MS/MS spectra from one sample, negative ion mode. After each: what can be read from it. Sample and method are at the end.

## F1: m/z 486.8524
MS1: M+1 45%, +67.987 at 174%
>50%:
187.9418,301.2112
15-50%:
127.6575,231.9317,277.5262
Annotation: Likely inorganic or metal-containing ion. This scan alone may not settle the call. Retention 19.2 min. CE 25.

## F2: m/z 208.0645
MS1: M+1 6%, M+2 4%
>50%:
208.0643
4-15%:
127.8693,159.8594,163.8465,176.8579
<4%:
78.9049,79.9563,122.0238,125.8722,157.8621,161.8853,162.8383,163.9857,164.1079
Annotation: Likely inorganic or metal-containing ion. Retention 19.2 min. CE 25.

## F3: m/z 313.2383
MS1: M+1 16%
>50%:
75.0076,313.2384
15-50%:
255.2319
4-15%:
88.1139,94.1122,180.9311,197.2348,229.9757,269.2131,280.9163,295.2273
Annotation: Ion C18H33O4-, likely [M-H]- of C18H34O4; structure open. Retention 19.3 min. CE 25.

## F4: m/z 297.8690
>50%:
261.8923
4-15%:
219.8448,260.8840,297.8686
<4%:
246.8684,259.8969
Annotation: Likely inorganic or metal-containing ion. Retention 19.2 min. CE 25.

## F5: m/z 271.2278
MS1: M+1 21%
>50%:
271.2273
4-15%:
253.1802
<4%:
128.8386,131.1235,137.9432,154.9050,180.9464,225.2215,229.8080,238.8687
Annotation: Best ion formula, uncertain: C16H31O3-. Retention 19.4 min. CE 25.

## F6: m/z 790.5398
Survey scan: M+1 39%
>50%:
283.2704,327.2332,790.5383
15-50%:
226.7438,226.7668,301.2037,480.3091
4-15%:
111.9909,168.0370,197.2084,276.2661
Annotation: Ion C45H77NO8P-, likely [M-H]- of C45H78NO8P; structure open. Retention 19.4 min. CE 25.

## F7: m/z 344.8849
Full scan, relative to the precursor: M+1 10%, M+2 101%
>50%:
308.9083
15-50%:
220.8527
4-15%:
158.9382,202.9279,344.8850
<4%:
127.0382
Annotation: Likely inorganic or metal-containing ion. Retention 19.3 min. CE 25.

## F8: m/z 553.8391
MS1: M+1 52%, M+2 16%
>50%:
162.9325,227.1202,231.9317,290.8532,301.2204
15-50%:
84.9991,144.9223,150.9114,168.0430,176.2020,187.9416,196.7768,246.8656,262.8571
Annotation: Likely inorganic or metal-containing ion. Retention 19.3 min. CE 25.

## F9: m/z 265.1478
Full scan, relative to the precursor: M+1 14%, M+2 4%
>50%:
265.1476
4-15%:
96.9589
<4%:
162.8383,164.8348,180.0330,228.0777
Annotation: Best ion formula, uncertain: C12H25O4S-. This scan alone may not settle the call. Retention 19.3 min. CE 25.

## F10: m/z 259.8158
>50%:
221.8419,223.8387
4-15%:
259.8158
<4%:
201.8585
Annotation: Likely inorganic or metal-containing ion. Retention 19.4 min. CE 25.

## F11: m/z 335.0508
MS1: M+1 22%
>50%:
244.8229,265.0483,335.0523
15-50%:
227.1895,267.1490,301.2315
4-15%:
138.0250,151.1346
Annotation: [M-H]- of C15H10F6O2, probably Bisphenol AF, Oc1ccc(C(c2ccc(O)cc2)(C(F)(F)F)C(F)(F)F)cc1. Retention 19.4 min. CE 25.

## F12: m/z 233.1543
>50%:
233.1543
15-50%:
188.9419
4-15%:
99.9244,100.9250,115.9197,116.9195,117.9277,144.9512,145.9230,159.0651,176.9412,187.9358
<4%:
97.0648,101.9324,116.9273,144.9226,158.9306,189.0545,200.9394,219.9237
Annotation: Likely inorganic or metal-containing ion. The spectrum may be mixed. Retention 19.3 min. CE 25.

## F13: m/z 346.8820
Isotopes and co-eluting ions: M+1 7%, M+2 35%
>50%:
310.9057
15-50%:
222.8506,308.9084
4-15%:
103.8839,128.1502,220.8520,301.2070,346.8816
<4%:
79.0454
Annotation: Likely inorganic or metal-containing ion. Retention 19.3 min. CE 25.

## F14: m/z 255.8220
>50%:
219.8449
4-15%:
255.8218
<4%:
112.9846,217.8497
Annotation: Likely inorganic or metal-containing ion. This scan alone may not settle the call. Retention 19.3 min. CE 25.

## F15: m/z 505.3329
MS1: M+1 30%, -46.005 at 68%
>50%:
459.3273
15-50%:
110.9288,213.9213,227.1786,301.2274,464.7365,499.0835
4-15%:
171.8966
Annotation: Best ion formula, uncertain: C33H45O4-. This scan alone may not settle the call. Retention 19.2 min. CE 25.

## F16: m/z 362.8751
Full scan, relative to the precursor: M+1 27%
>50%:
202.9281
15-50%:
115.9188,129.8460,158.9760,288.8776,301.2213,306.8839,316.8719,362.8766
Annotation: Likely inorganic or metal-containing ion. Retention 19.2 min. CE 25.

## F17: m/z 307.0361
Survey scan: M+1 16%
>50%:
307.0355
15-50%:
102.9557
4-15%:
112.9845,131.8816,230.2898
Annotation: Likely inorganic or metal-containing ion. Retention 19.2 min. CE 25.

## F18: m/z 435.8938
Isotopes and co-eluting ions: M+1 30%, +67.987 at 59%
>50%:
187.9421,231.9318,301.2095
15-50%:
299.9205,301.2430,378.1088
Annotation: Likely inorganic or metal-containing ion. Retention 19.2 min. CE 25.

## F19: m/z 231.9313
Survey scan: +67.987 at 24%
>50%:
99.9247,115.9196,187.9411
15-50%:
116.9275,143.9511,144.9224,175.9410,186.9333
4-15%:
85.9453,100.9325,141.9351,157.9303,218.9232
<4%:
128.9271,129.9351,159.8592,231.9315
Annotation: Likely inorganic or metal-containing ion. Retention 19.3 min. CE 25.

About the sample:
Organism: Mus musculus
MS platform: Thermo Q Exactive Plus Orbitrap
Time: 3 h NAC
Method: negative mode, reversed phase C18
Genotype: wild type
Material: liver
Treatment: 24 h fasting then N-acetylcysteine
This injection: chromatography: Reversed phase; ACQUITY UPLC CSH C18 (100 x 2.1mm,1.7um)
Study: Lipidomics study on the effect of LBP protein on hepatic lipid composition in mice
